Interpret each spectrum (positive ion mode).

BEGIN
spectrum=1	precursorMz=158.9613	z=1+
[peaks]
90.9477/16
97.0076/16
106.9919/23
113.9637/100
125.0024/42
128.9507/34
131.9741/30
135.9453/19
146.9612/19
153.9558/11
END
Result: Likely inorganic or metal-containing ion. Retention time: 11.8 min.

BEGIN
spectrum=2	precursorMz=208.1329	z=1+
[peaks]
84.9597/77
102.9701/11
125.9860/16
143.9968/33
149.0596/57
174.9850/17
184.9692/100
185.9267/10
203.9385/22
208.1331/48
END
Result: Tentative composition C12H18NO2+. This spectrum alone may not be enough to confirm it. Much of the strong signal is not assigned to this ion. Retention time: 11.8 min.

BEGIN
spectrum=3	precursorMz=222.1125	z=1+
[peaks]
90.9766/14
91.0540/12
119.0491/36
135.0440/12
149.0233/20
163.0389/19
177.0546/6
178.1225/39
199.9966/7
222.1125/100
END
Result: Tentative composition C12H16NO3+. Retention time: 11.8 min.
Assigned peaks: 91.0540: C7H7+; 119.0491: C8H7O+; 135.0440: C8H7O2+; 149.0233: C8H5O3+; 163.0389: C9H7O3+; 177.0546: C10H9O3+; 178.1225: C11H16NO+; 222.1125: precursor

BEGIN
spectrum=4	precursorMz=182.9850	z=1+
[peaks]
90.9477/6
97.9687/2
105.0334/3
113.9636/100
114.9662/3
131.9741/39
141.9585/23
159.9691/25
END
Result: Likely inorganic or metal-containing ion. Retention time: 11.8 min.

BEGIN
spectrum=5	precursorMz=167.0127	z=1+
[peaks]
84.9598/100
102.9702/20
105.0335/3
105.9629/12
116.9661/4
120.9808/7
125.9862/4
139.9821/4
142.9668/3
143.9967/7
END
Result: Likely inorganic or metal-containing ion. Retention time: 11.8 min.

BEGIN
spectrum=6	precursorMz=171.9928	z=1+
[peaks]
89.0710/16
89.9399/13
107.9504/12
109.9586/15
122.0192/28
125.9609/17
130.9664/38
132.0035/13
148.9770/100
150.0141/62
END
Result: Likely inorganic or metal-containing ion. A better scan would help confirm this. Retention time: 11.8 min.

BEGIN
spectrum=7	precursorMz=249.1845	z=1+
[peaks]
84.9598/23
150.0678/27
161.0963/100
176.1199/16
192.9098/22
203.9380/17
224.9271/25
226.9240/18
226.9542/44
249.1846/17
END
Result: C16H25O2+; most likely C16H24O2 as [M+H]+. No structure assigned. Much of the strong signal is not assigned to this ion. Retention time: 11.8 min.

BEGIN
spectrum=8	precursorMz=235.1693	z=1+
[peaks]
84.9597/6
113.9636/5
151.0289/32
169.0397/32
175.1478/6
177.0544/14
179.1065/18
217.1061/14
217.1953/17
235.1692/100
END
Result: C15H23O2+; most likely C15H22O2 as [M+H]+. No structure assigned. Retention time: 11.8 min.

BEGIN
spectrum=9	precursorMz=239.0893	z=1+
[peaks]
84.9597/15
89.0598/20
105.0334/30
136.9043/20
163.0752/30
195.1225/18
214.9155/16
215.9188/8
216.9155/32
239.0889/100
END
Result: Tentative composition C10H16NaO5+. Another ion of the same compound would help confirm this. Retention time: 11.8 min.

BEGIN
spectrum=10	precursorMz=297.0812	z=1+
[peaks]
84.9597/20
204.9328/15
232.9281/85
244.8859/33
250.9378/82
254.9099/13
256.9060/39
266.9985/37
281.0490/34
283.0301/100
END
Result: Probably not a sample metabolite as such: iron adduct ion, FeC10H25O4S+. A better scan would help confirm this. Retention time: 11.8 min.

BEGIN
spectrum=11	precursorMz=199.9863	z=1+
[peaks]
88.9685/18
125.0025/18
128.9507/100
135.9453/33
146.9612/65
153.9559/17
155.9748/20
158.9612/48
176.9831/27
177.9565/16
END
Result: Likely inorganic or metal-containing ion. Retention time: 11.8 min.

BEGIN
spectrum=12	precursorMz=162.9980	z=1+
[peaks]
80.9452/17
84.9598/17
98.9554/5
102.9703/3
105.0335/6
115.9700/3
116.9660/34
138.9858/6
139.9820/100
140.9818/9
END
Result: Likely inorganic or metal-containing ion. Retention time: 11.8 min.

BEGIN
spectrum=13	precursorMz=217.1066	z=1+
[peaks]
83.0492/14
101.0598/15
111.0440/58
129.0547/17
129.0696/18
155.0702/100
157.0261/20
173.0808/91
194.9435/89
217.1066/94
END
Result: [M+H]+ of C10H16O5; best candidate, uncertain: Lactone G (AA-DEG), O=C1CCCCC(=O)OCCOCCO1. A better scan would help confirm this. Retention time: 11.9 min.
Assigned peaks: 83.0492: C5H7O+; 101.0598: C5H9O2+; 111.0440: C6H7O2+; 129.0547: C6H9O3+; 155.0702: C8H11O3+; 173.0808: C8H13O4+; 217.1066: precursor
Structure candidates for C10H16O5 [M+H]+, most likely first: Lactone G (AA-DEG), O=C1CCCCC(=O)OCCOCCO1 0.64; something else 0.36

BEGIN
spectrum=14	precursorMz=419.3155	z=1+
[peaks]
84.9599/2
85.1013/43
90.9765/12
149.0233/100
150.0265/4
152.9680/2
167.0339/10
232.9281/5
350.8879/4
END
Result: Tentatively Diisononyl phthalate, CC(C)CCCCCCOC(=O)c1ccccc1C(=O)OCCCCCCC(C)C or a related isomer (C26H42O4, [M+H]+). Class: Benzene and substituted derivatives. Retention time: 11.9 min.
Assigned peaks: 85.1013: C6H13+; 149.0233: C8H5O3+; 167.0339: C8H7O4+
Structure candidates for C26H42O4 [M+H]+, most likely first: Diisononyl phthalate, CC(C)CCCCCCOC(=O)c1ccccc1C(=O)OCCCCCCC(C)C 0.63; Bis(3,5,5-trimethylhexyl) phthalate, CC(CCOC(=O)c1ccccc1C(=O)OCCC(C)CC(C)(C)C)CC(C)(C)C 0.04; something else 0.33

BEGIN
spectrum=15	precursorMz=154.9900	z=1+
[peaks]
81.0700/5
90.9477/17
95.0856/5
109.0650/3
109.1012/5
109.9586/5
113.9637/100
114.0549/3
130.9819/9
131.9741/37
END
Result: Probably not a sample metabolite as such: iron adduct ion, FeC4H7N2O+. Retention time: 11.9 min.

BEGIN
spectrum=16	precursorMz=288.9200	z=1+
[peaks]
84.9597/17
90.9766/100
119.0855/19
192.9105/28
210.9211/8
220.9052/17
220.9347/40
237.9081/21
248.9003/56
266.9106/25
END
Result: Likely inorganic or metal-containing ion. Retention time: 11.9 min.

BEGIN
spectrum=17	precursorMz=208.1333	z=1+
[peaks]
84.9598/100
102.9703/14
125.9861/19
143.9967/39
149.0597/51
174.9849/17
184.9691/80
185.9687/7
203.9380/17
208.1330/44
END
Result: Tentative composition C12H18NO2+. This spectrum alone may not be enough to confirm it. Much of the strong signal is not assigned to this ion. Retention time: 11.9 min.

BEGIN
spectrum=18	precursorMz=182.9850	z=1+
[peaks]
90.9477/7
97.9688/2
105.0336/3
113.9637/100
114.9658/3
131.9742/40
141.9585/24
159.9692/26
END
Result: Likely inorganic or metal-containing ion. Retention time: 11.9 min.

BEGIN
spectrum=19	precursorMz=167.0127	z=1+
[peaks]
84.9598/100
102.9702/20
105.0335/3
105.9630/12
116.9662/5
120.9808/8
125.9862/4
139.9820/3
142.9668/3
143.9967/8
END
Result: Likely inorganic or metal-containing ion. Retention time: 11.9 min.

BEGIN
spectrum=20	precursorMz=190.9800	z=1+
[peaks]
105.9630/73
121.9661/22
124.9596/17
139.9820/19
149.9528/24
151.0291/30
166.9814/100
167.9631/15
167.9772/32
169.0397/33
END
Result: Likely inorganic or metal-containing ion. Retention time: 11.9 min.

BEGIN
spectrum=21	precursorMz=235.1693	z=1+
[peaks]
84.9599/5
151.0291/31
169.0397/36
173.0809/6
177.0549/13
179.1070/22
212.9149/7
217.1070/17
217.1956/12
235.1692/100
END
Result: C15H23O2+; most likely C15H22O2 as [M+H]+. No structure assigned. Retention time: 11.9 min.

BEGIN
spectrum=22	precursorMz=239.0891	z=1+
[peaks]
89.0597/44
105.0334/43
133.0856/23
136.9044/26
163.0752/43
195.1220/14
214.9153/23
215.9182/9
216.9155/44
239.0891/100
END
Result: Tentative composition C10H16NaO5+. Another ion of the same compound would help confirm this. Retention time: 11.9 min.
Assigned peaks: 89.0597: C4H9O2+; 105.0334: C7H5O+; 133.0856: C6H13O3+; 163.0752: C10H11O2+; 239.0891: precursor

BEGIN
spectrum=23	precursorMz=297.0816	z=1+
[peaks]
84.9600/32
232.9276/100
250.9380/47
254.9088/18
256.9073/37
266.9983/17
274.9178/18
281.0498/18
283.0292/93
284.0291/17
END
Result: Probably not a sample metabolite as such: iron adduct ion, FeC10H25O4S+. A better scan would help confirm this. Retention time: 11.9 min.

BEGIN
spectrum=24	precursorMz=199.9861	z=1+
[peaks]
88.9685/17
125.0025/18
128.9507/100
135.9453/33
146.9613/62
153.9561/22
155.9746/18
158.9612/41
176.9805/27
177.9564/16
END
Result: Likely inorganic or metal-containing ion. Retention time: 11.9 min.

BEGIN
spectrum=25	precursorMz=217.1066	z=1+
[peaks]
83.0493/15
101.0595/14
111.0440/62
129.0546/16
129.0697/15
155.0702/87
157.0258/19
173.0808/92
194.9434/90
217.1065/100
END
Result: [M+H]+ of C10H16O5, probably Lactone G (AA-DEG), O=C1CCCCC(=O)OCCOCCO1. A better scan would help confirm this. Retention time: 11.9 min.
Assigned peaks: 83.0493: C5H7O+; 101.0595: C5H9O2+; 111.0440: C6H7O2+; 129.0546: C6H9O3+; 155.0702: C8H11O3+; 173.0808: C8H13O4+; 217.1065: precursor
Structure candidates for C10H16O5 [M+H]+, most likely first: Lactone G (AA-DEG), O=C1CCCCC(=O)OCCOCCO1 0.70; something else 0.30

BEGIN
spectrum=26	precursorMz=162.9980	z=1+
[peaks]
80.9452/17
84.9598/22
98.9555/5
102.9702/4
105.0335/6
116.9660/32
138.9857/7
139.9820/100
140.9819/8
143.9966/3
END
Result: Likely inorganic or metal-containing ion. Retention time: 11.9 min.

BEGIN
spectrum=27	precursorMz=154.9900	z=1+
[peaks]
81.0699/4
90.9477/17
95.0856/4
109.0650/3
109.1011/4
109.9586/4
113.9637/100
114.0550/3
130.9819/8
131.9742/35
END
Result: Probably not a sample metabolite as such: iron adduct ion, FeC4H7N2O+. Retention time: 12.0 min.

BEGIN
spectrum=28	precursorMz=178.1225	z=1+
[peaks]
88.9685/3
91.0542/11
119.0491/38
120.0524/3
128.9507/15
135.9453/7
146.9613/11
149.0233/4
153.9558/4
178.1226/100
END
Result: Tentatively trimethyl(phenacyl)azanium, C[N+](C)(C)CC(=O)c1ccccc1 or a related isomer (C11H16NO, [M]+). Retention time: 12.0 min.
Assigned peaks: 91.0542: C7H7+; 119.0491: C8H7O+; 178.1226: precursor
Structure candidates for C11H16NO [M]+, most likely first: trimethyl(phenacyl)azanium, C[N+](C)(C)CC(=O)c1ccccc1 0.42; something else 0.58

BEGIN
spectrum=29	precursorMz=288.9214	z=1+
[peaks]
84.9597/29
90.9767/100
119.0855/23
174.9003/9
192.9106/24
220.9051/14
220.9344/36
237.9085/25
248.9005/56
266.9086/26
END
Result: Likely inorganic or metal-containing ion. Retention time: 12.0 min.

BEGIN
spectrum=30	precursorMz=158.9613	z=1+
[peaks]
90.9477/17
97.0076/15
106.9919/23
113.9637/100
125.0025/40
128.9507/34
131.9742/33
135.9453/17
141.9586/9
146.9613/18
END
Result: Likely inorganic or metal-containing ion. Retention time: 12.0 min.

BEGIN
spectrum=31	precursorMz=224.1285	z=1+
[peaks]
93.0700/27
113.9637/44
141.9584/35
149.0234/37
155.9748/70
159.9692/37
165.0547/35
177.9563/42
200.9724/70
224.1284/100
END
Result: Tentative composition C12H18NO3+. This spectrum alone may not be enough to confirm it. Much of the strong signal is not assigned to this ion. Retention time: 12.0 min.

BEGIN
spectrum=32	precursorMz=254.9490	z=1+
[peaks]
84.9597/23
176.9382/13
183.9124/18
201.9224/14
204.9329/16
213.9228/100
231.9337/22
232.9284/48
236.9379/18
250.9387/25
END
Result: Likely inorganic or metal-containing ion. Retention time: 12.0 min.

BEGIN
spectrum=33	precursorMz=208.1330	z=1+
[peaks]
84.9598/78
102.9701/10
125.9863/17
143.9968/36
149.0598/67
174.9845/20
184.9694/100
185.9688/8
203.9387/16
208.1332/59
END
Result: Tentative composition C12H18NO2+. This spectrum alone may not be enough to confirm it. Much of the strong signal is not assigned to this ion. Retention time: 12.0 min.

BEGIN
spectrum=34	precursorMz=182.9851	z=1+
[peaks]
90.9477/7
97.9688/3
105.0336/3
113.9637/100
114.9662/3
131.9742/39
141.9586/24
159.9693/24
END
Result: Likely inorganic or metal-containing ion. Retention time: 12.0 min.

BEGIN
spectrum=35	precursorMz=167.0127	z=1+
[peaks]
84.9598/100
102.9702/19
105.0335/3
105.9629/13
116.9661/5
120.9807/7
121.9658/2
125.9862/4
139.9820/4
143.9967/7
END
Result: Likely inorganic or metal-containing ion. Retention time: 12.0 min.

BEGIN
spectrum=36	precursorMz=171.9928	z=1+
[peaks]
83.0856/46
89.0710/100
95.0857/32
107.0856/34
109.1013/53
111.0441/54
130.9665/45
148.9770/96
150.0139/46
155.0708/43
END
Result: Likely inorganic or metal-containing ion. A better scan would help confirm this. Retention time: 12.0 min.

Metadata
Acquired on: Q Exactive
Sample metadata: run type: blank
Title: ONR RatStudy
